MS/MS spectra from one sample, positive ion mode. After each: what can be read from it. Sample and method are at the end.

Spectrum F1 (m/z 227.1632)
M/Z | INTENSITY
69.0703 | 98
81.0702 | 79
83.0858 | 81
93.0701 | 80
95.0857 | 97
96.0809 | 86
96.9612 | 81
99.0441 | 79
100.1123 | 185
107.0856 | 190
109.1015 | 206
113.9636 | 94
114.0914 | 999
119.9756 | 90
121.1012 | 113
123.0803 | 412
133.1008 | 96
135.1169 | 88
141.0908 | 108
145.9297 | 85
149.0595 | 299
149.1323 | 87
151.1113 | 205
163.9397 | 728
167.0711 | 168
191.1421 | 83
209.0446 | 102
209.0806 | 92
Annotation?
Ion C13H23O3+, likely [M+H]+ of C13H22O3; structure open. Much of the strong signal is not assigned to this ion. Eluted at 448 s.

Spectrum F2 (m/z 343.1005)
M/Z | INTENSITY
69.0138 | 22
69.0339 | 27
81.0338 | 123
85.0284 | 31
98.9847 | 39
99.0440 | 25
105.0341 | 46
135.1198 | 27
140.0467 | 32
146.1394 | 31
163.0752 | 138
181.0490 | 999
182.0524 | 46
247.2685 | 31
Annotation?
[M+H-H2O]+ of C15H20O10; a weak lead is COc1cc(C(=O)OCC2OC(O)C(O)C(O)C2O)cc(OC)c1O or something close to it. Class: Tannins. (p = 0.53). Eluted at 453 s.
Structure candidates, most likely first: COc1cc(C(=O)OCC2OC(O)C(O)C(O)C2O)cc(OC)c1O as [M+H-H2O]+ 0.53; Benzoic acid + 1O, 2MeO, O-Hex, COc1cc(C(=O)OC2OC(CO)C(O)C(O)C2O)cc(OC)c1O as [M+H-H2O]+ 0.09; COc1cc2cc(OC)c1OC1OC(COC2=O)C(O)C(O)C1O as [M+H]+ 0.03; something else 0.35
Peak formulas, by exact mass: 81.0338: C5H5O+; 105.0341: C7H5O+; 163.0752: C10H11O2+ (C5H8O7 lost); 181.0490: C9H9O4+ (C6H10O5 lost)

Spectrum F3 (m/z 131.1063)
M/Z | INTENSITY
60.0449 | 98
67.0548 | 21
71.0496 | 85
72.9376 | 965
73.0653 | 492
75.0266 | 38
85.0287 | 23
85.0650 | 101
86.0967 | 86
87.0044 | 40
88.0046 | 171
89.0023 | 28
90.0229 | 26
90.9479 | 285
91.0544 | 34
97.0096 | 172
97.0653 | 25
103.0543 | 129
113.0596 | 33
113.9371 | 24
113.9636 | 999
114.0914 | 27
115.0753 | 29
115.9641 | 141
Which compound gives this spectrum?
Ion C7H15O2+, likely [M+H]+ of C7H14O2; structure open. Much of the strong signal is not assigned to this ion. Eluted at 449 s.

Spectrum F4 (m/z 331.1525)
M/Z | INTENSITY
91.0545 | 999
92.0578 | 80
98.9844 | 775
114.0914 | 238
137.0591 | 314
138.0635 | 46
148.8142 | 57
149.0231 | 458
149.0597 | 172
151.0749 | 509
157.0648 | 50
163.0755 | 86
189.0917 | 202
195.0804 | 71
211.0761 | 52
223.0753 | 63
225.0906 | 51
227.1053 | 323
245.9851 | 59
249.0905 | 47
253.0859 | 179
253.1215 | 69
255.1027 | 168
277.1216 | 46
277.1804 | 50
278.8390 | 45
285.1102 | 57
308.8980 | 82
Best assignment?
Ion C19H23O5+, likely [M+H]+ of C19H22O5; structure open. (p = 0.86). Eluted at 452 s.
Peak formulas, by exact mass: 91.0545: C7H7+; 137.0591: C8H9O2+ (C11H14O3 lost); 149.0231: C8H5O3+ (C11H18O2 lost); 149.0597: C9H9O2+ (C10H14O3 lost); 151.0749: C9H11O2+ (C10H12O3 lost); 157.0648: C11H9O+ (C8H14O4 lost); 163.0755: C10H11O2+ (C9H12O3 lost); 189.0917: C12H13O2+ (C7H10O3 lost); 195.0804: C14H11O+ (C5H12O4 lost); 211.0761: C14H11O2+ (C5H12O3 lost); 225.0906: C15H13O2+ (C4H10O3 lost); 249.0905: C17H13O2+ (C2H10O3 lost); 253.0859: C16H13O3+ (C3H10O2 lost); 253.1215: C17H17O2+ (C2H6O3 lost); 277.1216: C19H17O2+ (3 H2O lost)

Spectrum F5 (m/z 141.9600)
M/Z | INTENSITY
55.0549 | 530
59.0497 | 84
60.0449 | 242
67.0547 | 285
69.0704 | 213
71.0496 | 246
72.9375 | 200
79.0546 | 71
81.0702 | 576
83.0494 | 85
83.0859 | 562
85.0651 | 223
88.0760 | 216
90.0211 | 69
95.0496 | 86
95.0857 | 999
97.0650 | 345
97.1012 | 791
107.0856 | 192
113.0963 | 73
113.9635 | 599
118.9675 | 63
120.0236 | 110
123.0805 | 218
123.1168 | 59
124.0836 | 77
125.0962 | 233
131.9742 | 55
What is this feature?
No confident match or formula. Eluted at 447 s.

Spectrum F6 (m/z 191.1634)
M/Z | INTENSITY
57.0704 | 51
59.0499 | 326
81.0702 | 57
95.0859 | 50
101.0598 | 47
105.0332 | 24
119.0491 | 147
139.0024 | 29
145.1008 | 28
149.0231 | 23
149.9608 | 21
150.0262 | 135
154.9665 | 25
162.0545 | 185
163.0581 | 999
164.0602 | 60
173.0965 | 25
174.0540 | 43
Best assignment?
Tentative composition C10H23O3+. Eluted at 450 s.

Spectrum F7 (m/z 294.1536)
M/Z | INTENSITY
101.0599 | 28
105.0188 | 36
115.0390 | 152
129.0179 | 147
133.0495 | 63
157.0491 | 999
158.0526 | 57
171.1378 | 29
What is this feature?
[M+NH4]+ of C12H20O7, probably Triethyl citrate, CCOC(=O)CC(O)(CC(=O)OCC)C(=O)OCC. Class: Carboxylic acids and derivatives. (p = 0.87). Eluted at 448 s.
Structure candidates for C12H20O7 [M+NH4]+, most likely first: Triethyl citrate, CCOC(=O)CC(O)(CC(=O)OCC)C(=O)OCC 0.87; something else 0.13
Peak formulas, by exact mass: 115.0390: C5H7O3+ (C7H17NO4 lost); 129.0179: C5H5O4+ (C7H19NO3 lost); 133.0495: C5H9O4+ (C7H15NO3 lost); 157.0491: C7H9O4+ (C5H15NO3 lost)

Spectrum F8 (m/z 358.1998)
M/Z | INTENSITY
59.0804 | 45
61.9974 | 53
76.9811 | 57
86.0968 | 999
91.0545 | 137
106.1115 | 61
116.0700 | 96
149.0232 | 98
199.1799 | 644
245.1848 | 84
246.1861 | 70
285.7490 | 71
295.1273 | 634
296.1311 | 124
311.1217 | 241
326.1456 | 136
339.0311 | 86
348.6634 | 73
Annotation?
Tentative composition C21H28NO4+. Much of the strong signal is not assigned to this ion. Eluted at 443 s.

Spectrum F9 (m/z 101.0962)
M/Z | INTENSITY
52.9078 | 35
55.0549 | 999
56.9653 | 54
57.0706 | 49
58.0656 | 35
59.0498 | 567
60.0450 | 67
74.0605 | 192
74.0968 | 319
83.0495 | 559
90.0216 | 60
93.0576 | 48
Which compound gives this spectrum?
Ion C6H13O+, likely [M+H]+ of C6H12O; structure open. (p = 0.73). Eluted at 444 s.
Structure candidates for C6H12O [M+H]+, most likely first: Methyl isobutyl ketone, CC(=O)CC(C)C 0.46; something else 0.54
Peak formulas, by exact mass: 55.0549: C4H7+ (C2H6O lost); 57.0706: C4H9+ (C2H4O lost); 59.0498: C3H7O+ (C3H6 lost)

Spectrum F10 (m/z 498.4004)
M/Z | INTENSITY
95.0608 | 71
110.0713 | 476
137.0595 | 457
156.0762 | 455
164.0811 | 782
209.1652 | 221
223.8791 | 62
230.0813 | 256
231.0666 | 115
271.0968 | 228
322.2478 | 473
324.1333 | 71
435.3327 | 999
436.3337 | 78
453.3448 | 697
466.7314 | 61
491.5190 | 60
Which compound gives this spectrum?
Neutral losses: C2H7N to 453.3448. Small ions: 156.0762 C6H10N3O2+, 110.0713 C5H8N3+, 95.0608 C5H7N2+. Candidate ion formulas, none certain: C26H52N5O4+ (85% of fragment height). Eluted at 448 s.

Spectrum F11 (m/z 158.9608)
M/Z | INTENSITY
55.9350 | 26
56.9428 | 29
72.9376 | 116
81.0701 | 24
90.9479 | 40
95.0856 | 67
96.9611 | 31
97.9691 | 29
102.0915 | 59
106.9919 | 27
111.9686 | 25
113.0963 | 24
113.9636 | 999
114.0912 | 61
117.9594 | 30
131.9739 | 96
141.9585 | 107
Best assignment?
Reads as inorganic or metal-containing ion. (p = 0.80). Eluted at 446 s.

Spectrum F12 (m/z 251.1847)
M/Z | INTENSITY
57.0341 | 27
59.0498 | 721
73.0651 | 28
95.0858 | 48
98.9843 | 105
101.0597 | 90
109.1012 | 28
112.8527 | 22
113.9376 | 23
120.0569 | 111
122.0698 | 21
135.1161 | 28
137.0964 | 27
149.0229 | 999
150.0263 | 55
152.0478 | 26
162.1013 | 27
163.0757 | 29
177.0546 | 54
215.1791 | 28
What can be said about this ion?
Tentative composition C12H27O5+. A better scan would help confirm this. Much of the strong signal is not assigned to this ion. Eluted at 449 s.

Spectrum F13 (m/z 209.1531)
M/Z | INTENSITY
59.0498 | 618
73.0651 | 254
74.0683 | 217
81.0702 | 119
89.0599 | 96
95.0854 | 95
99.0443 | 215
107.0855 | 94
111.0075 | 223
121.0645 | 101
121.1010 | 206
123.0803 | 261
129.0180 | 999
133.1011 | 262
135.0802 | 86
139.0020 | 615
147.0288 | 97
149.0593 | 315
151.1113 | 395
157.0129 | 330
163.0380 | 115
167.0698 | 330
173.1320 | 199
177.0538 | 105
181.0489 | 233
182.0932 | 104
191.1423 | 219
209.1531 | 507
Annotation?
Ion formula C13H21O2+; adduct and structure open. A better scan would help confirm this. Eluted at 454 s.

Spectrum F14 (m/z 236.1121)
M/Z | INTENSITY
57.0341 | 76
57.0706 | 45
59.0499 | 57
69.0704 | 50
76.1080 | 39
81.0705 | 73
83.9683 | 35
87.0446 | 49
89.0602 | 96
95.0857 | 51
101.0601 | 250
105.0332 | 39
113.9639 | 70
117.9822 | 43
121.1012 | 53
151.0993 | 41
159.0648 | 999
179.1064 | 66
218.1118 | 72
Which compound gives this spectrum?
[M+NH4]+ of C9H14O6, probably triacetin, CC(=O)OCC(COC(C)=O)OC(C)=O. Class: Carboxylic acids and derivatives. (p = 0.72). Eluted at 450 s.
Structure candidates for C9H14O6 [M+NH4]+, most likely first: triacetin, CC(=O)OCC(COC(C)=O)OC(C)=O 0.72; 1,1-diacetyloxypropan-2-yl acetate, CC(=O)OC(C)C(OC(C)=O)OC(C)=O 0.06; something else 0.22
Peak formulas, by exact mass: 57.0341: C3H5O+ (C6H13NO5 lost); 57.0706: C4H9+ (C5H9NO6 lost); 59.0499: C3H7O+ (C6H11NO5 lost); 69.0704: C5H9+ (C4H9NO6 lost); 81.0705: C6H9+ (C3H9NO6 lost); 87.0446: C4H7O2+ (C5H11NO4 lost); 89.0602: C4H9O2+ (C5H9NO4 lost); 95.0857: C7H11+ (C2H7NO6 lost); 101.0601: C5H9O2+ (C4H9NO4 lost); 159.0648: C7H11O4+ (C2H7NO2 lost)

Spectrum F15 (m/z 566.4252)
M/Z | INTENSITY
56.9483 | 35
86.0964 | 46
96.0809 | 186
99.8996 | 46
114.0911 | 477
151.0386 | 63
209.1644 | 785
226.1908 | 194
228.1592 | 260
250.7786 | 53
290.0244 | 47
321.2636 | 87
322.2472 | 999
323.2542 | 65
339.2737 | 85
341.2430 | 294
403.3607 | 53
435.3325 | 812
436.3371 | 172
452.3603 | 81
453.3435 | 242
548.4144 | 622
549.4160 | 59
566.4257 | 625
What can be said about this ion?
Tentatively O=C1CCCCCNC(=O)CCCCCNC(=O)CCCCCNC(=O)CCCCCNC(=O)CCCCCN1 (C30H55N5O5, [M+H]+). (p = 0.57). Eluted at 452 s.
Structure candidates for C30H55N5O5 [M+H]+, most likely first: O=C1CCCCCNC(=O)CCCCCNC(=O)CCCCCNC(=O)CCCCCNC(=O)CCCCCN1 0.57; something else 0.43
Peak formulas, by exact mass: 86.0964: C5H12N+; 96.0809: C6H10N+; 114.0911: C6H12NO+; 151.0386: C8H7O3+; 209.1644: C12H21N2O+; 226.1908: C12H24N3O+; 228.1592: C12H22NO3+; 322.2472: C18H32N3O2+; 323.2542: C15H35N2O5+; 339.2737: C18H35N4O2+; 341.2430: C18H33N2O4+; 435.3325: C24H43N4O3+ (C6H13NO2 lost); 453.3435: C24H45N4O4+ (C6H11NO lost); 548.4144: C30H54N5O4+ (H2O lost); 566.4257: C30H56N5O5+ precursor

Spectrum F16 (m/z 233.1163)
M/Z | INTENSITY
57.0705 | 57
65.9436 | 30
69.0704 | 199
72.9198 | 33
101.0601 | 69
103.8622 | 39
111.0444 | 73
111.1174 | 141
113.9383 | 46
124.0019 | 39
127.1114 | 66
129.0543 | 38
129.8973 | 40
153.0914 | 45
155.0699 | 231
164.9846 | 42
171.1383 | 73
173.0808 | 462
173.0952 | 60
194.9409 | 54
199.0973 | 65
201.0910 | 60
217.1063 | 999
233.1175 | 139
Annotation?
Ion formula C14H17O3+; adduct and structure open. A better scan would help confirm this. Much of the strong signal is not assigned to this ion. Eluted at 453 s.

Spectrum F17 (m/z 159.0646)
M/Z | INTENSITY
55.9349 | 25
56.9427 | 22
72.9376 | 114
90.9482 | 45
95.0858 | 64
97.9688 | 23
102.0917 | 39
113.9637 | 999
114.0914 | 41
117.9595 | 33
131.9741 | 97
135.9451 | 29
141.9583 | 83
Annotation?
Ion formula C7H11O4+; adduct and structure open. May be an in-source fragment. Much of the strong signal is not assigned to this ion. Eluted at 450 s.

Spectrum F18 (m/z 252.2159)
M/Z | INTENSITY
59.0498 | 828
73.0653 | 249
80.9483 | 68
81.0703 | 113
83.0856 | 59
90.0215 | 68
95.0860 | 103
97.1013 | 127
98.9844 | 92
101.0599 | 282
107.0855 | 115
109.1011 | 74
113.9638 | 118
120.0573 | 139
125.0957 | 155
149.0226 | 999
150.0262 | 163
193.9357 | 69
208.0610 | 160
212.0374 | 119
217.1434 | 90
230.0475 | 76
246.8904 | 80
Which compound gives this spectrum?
Unknown. Eluted at 446 s.

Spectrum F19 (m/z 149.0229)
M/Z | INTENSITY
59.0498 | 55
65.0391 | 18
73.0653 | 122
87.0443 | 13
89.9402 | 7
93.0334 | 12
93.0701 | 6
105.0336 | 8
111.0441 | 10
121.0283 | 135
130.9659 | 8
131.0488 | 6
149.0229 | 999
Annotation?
Ion formula C8H5O3+; adduct and structure open. May be an in-source fragment. Eluted at 444 s.

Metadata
The study covers: Bacteria, Fungi
Acquired on: Q Exactive Plus
Preparation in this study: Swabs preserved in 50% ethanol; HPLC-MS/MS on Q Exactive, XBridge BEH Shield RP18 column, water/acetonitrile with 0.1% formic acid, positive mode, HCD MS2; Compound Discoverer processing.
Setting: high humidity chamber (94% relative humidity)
Material: building material coupon swab
Title: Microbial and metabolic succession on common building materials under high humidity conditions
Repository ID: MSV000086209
